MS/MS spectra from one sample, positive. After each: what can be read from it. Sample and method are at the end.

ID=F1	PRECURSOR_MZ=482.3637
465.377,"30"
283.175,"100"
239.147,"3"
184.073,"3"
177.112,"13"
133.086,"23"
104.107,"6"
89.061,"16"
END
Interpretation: Small ions: 104.107 C5H14NO+, 89.061 C4H9O2+. Formula: undetermined. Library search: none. It comes off at 2.2 min.

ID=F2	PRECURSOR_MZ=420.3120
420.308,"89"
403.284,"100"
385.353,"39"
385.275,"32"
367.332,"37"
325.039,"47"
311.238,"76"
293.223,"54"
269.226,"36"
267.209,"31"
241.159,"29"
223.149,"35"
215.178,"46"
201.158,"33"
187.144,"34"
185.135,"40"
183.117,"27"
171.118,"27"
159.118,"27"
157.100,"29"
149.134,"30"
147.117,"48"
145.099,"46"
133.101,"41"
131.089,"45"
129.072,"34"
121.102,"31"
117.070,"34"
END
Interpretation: Ion formula probably C25H42NO4+. It comes off at 2.1 min.
Fragment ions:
420.308 C25H42NO4+ precursor
403.284 C25H39O4+
385.275 C25H37O3+
311.238 C22H31O+
269.226 C20H29+
223.149 C17H19+
215.178 C16H23+
183.117 C14H15+
171.118 C13H15+
157.100 C12H13+
149.134 C11H17+
147.117 C11H15+
133.101 C10H13+
121.102 C9H13+
117.070 C9H9+

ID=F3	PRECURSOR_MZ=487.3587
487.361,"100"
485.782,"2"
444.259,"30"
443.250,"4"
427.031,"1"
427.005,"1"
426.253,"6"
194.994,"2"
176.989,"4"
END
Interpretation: Ion formula probably C25H52NaO7+. Another ion of the same compound would help confirm this. It comes off at 2.2 min.

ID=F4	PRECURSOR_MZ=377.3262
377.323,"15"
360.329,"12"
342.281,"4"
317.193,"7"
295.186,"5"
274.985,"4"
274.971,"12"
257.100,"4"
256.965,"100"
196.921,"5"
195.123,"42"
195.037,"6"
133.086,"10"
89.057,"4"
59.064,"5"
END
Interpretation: Ion formula probably C21H45O5+. It comes off at 2.3 min.

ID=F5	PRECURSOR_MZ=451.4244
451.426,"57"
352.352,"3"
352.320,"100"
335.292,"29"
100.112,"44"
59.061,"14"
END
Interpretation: Candidate ion formulas, none certain: C28H55N2O2+ (87% of fragment height). The first would be C28H54N2O2 as [M+H]+. If C28H55N2O2+: fragments: 352.320 C22H42NO2+, 335.292 C22H39O2+, 100.112 C6H14N+, 59.061 C2H7N2+. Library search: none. It comes off at 2.2 min.

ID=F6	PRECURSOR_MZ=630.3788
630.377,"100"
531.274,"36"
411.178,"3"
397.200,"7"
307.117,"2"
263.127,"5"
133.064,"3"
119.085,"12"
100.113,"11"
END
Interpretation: Small ions: 119.085 C9H11+, 100.113 C6H14N+. Candidate ion formulas, none certain: C39H52NO6+ (93% of fragment height); C32H57NO9P+ (100% of fragment height). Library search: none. It comes off at 2.2 min.

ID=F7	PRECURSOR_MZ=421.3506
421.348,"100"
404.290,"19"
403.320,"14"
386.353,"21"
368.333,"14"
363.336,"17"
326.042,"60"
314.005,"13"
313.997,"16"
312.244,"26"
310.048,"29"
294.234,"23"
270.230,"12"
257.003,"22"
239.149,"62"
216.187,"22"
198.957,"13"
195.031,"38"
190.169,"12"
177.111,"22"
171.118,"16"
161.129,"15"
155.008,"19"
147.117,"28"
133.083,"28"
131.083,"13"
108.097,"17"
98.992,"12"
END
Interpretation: Small ions: 171.118 C13H15+, 147.117 C11H15+. Formula: undetermined. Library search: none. It comes off at 2.2 min.

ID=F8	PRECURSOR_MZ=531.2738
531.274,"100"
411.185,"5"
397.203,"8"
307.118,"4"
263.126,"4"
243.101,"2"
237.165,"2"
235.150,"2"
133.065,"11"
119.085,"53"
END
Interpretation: Ion formula probably C33H39O6+. Another ion of the same compound would help confirm this. It comes off at 2.2 min.
Fragment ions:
531.274 C33H39O6+ precursor
397.203 C24H29O5+
307.118 C16H19O6+
243.101 C15H15O3+
235.150 C18H19+
133.065 C9H9O+
119.085 C9H11+

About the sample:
Organism or sample type: Mus musculus
Strain: BL6 (C57BL/6J)
Material: sciatic nerve
Treatment: control diet
Method: QTOF positive mode
Time: 36 weeks of age
Genotype: wild type
Data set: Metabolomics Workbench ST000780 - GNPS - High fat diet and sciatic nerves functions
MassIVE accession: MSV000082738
